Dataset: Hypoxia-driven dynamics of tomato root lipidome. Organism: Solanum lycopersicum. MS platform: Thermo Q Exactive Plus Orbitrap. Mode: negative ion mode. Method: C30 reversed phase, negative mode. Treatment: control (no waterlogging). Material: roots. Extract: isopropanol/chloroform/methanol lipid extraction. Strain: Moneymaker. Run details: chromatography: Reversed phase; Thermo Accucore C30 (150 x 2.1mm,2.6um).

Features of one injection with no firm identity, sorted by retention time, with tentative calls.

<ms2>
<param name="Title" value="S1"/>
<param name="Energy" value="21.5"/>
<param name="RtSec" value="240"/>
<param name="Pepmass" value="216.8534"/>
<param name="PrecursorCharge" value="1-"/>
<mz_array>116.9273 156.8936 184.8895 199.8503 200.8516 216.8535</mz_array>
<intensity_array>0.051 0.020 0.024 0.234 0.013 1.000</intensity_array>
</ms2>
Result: Likely inorganic or metal-containing ion. (p = 0.80)

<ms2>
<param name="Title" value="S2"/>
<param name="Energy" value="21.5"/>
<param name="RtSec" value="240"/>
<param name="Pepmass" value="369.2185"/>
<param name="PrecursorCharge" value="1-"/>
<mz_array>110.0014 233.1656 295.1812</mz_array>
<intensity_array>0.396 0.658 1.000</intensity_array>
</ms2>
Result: Ion formula probably C22H29N2O3-. (p = 0.84)

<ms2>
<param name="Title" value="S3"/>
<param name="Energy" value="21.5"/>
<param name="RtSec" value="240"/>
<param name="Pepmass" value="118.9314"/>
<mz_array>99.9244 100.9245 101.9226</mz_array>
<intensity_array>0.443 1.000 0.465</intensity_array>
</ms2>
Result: Likely inorganic or metal-containing ion. (p = 0.80) The spectrum may be mixed.

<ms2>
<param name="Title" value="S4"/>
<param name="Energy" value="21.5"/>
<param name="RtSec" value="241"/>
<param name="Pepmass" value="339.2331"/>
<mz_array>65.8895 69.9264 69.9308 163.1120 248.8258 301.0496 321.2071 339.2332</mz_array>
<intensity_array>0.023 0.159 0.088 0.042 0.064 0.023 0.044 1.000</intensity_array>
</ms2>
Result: Composition C23H31O2-; not identified further. This scan alone may not settle the call.

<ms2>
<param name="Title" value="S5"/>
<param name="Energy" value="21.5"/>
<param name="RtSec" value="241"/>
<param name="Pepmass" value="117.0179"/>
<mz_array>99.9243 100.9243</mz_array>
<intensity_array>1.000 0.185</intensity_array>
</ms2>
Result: Likely inorganic or metal-containing ion. This scan alone may not settle the call. (p = 0.78) The spectrum may be mixed.

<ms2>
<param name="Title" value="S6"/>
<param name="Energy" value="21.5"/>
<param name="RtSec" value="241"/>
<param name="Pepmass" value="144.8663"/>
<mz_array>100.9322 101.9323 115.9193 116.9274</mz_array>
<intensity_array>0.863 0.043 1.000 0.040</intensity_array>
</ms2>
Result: Likely inorganic or metal-containing ion. (p = 0.80) The spectrum may be mixed.

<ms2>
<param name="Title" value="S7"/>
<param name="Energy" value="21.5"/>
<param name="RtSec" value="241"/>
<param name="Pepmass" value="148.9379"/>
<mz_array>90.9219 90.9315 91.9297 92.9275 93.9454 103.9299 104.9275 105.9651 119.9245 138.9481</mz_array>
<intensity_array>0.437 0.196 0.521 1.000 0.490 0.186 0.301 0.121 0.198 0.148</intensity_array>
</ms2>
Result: Likely inorganic or metal-containing ion. (p = 0.80) The spectrum may be mixed.

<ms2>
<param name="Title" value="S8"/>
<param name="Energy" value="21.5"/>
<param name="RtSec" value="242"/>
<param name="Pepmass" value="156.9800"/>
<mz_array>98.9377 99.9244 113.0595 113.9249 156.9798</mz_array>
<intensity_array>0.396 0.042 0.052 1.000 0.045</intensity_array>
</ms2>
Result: Likely inorganic or metal-containing ion. (p = 0.80)
